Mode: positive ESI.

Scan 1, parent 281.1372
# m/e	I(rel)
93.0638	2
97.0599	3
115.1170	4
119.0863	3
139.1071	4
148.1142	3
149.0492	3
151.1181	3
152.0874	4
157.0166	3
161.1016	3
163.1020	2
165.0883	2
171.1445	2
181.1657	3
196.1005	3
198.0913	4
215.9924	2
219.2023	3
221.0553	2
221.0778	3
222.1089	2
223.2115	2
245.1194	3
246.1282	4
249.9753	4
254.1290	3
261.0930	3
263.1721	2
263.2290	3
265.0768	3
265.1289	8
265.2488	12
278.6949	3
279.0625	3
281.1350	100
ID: Losses from the precursor: HCN to 254.1290, C6H10O5 to 119.0863. Low-mass fragments fit 119.0863 C9H11+. Elutes at 2.5 min.

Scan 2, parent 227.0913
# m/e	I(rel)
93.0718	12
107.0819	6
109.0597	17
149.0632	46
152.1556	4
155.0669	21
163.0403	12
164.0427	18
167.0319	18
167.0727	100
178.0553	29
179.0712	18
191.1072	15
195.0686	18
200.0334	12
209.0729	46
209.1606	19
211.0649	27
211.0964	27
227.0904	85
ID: Best ion formula, uncertain: C11H15O5+. May be an in-source fragment. Some main peaks are unassigned, so the spectrum may be mixed. Elutes at 2.2 min.

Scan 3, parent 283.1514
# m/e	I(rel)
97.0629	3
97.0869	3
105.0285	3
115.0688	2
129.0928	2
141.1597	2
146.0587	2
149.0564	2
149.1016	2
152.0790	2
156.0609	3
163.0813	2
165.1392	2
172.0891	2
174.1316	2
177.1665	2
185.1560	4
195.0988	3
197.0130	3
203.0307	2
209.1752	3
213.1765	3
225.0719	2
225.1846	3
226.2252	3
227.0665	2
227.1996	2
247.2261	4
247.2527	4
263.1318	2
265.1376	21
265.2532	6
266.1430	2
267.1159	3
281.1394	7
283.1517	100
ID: Best ion formula, uncertain: C15H23O5+. A better scan would help confirm this. Elutes at 2.5 min.

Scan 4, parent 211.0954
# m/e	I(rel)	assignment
84.9483	5
105.0339	13	C7H5O+ benzoyl
125.0225	3
147.0804	3
149.0219	6	C8H5O3+ (C3H10O lost)
149.0594	100	C9H9O2+ (C2H6O2 lost)
150.0080	4
150.0703	3
160.9868	4
165.0931	5
181.0850	4
193.1470	3
194.1276	5
205.0468	3
ID: [M+H]+ of C11H14O4, probably 2-(2-Hydroxyethoxy)ethyl benzoate, O=C(OCCOCCO)c1ccccc1. Class: Benzene and substituted derivatives. A better scan would help confirm this. Estimated probability 0.77. Elutes at 2.5 min.
Possible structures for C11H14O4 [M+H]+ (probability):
2-(2-Hydroxyethoxy)ethyl benzoate, O=C(OCCOCCO)c1ccccc1, p=77%
other, p=23%

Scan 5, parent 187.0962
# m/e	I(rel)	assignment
99.0303	15
113.0940	15
123.0807	10	C8H11O+ (CH2O2 + H2O lost)
127.0763	26	C7H11O2+ (C2H4O2 lost)
141.0911	9	C8H13O2+ (CH2O2 lost)
151.0577	9
151.0762	24	C9H11O2+ (2 H2O lost)
154.0519	21
169.0145	12
169.0511	10
169.0858	64	C9H13O3+ (H2O lost)
178.0244	17
187.0973	100	C9H15O4+ precursor
ID: C9H15O4+; most likely C9H14O4 as [M+H]+. No structure assigned. Estimated probability 0.89. Elutes at 2.2 min.
Possible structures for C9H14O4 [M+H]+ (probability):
CCCC1OCC2(O)COC(=O)C12, p=9%
SAB 2, CC1=C(C(O)C(C)C)C(=O)OC1O, p=4%
other, p=87%

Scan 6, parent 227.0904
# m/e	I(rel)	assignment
97.0997	4
105.0365	24
107.0807	9
121.0515	10
124.0973	9
127.0672	10
149.0480	6
151.1072	13
153.0559	12	C8H9O3+ (C3H6O2 lost)
155.0667	5
166.0387	9
167.0605	5
169.0286	8
169.1178	19
181.0492	100	C9H9O4+ (C2H6O lost)
181.0815	32
181.1188	13
182.0490	6
204.9748	7
209.0487	6
209.0824	26	C11H13O4+ (H2O lost)
209.1513	11
210.0720	9
210.1783	9
211.0973	14
215.0211	6
218.9966	8
227.0922	79	C11H15O5+ precursor
ID: Best ion formula, uncertain: C11H15O5+. Estimated probability 0.64. Elutes at 2.4 min.

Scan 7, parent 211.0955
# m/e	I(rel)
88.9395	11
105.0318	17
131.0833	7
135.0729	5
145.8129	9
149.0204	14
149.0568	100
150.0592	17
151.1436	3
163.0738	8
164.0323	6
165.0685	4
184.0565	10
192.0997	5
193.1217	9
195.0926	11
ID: Composition C11H15O4+; not identified further. A better scan would help confirm this. Some main peaks are unassigned, so the spectrum may be mixed. Elutes at 2.5 min.

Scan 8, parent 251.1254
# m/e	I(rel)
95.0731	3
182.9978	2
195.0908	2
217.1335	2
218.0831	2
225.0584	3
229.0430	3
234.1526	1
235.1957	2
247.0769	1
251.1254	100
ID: Best ion formula, uncertain: C12H20NaO4+. Another ion of the same compound would help confirm this. Elutes at 2.3 min.

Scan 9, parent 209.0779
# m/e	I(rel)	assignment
105.0326	12
107.0694	8	C4H11O3+ (C5H3NaO lost)
123.0883	9
133.0480	5	C5H9O4+ (C4H5Na lost)
147.0046	7
149.0569	62	C7H10NaO2+ (C2H4O2 lost)
149.0969	5
149.1630	5
162.0110	9
173.0194	7
178.0655	5
192.1539	4
193.1300	4
194.0436	7
209.0784	100	C9H14NaO4+ precursor
ID: Best ion formula, uncertain: C9H14NaO4+. Estimated probability 0.73. Elutes at 2.3 min.

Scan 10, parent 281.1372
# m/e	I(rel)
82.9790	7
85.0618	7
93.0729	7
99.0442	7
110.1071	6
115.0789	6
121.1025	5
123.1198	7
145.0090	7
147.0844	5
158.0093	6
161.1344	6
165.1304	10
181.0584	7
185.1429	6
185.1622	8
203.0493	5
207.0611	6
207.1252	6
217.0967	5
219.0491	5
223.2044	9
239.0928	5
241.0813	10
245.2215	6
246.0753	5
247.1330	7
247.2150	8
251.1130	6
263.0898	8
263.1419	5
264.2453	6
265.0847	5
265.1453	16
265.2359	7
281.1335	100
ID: Losses from the precursor: C3H6 to 239.0928. Low-mass fragments fit 121.1025 C9H13+. Elutes at 2.5 min.

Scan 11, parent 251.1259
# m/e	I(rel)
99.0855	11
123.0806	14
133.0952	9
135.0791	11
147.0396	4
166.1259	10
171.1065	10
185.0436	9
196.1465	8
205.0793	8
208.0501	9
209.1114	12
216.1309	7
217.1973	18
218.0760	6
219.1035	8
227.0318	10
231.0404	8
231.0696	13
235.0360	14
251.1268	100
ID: Best ion formula, uncertain: C12H20NaO4+. Another ion of the same compound would help confirm this. Elutes at 2.4 min.

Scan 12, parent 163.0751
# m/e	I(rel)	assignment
105.0327	27	C7H5O+ (C3H6O lost)
159.9700	11
163.0760	100	C10H11O2+ precursor
ID: Composition C10H11O2+; not identified further. A better scan would help confirm this. Estimated probability 0.98. Elutes at 2.5 min.
Possible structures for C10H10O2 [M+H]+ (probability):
Benzoylacetone, CC(=O)CC(=O)c1ccccc1, p=26%
Allyl benzoate, C=CCOC(=O)c1ccccc1, p=19%
other, p=55%

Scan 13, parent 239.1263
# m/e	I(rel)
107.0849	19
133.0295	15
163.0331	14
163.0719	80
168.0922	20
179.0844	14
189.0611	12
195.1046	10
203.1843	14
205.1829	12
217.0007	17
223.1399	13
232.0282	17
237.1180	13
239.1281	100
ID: Composition C13H19O4+; not identified further. A better scan would help confirm this. Some main peaks are unassigned, so the spectrum may be mixed. Elutes at 2.5 min.

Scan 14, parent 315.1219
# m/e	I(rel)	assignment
105.0098	3
105.0317	11
149.0596	100	C9H9O2+ (C9H10O3 lost)
150.0610	15
313.1292	3
ID: [M+H]+ of C18H18O5; best candidate, uncertain: Diethylene glycol dibenzoate, O=C(OCCOCCOC(=O)c1ccccc1)c1ccccc1. A better scan would help confirm this. Estimated probability 0.62. Elutes at 2.5 min.
Possible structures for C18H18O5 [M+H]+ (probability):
Diethylene glycol dibenzoate, O=C(OCCOCCOC(=O)c1ccccc1)c1ccccc1, p=62%
other, p=38%

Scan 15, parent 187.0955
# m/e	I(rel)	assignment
95.0709	10
95.0823	10
97.0573	6
101.0237	11	C4H5O3+ (C5H10O lost)
123.0810	59	C8H11O+ (CH2O2 + H2O lost)
124.0757	12
133.1013	4
141.0924	15	C8H13O2+ (CH2O2 lost)
151.0780	16
154.0553	4
169.0104	4
169.0573	3
169.0851	29	C9H13O3+ (H2O lost)
171.0764	5
171.0992	5
181.1279	3
187.0980	100	C9H15O4+ precursor
ID: C9H15O4+; most likely C9H14O4 as [M+H]+. No structure assigned. A better scan would help confirm this. Estimated probability 0.90. Elutes at 2.4 min.

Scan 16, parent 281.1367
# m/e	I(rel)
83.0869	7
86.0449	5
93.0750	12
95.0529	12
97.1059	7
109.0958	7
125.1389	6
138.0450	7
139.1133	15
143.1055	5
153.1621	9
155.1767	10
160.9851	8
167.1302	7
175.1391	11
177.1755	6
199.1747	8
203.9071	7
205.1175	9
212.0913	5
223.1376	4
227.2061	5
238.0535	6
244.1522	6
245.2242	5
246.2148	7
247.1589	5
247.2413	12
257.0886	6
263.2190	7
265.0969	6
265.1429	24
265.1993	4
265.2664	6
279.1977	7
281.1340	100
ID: Low-mass fragments fit 153.1621 C11H21+, 139.1133 C9H15O+, 83.0869 C6H11+. Elutes at 2.5 min.

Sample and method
Species: Homo sapiens
Mass spectrometer: maXis
Run details: extract: 80% methanol; material: skin swab; treatment: decomposition of donor body outdoors; method: reverse phase C18, positive ESI, maXis II; clinical group: deceased
Study: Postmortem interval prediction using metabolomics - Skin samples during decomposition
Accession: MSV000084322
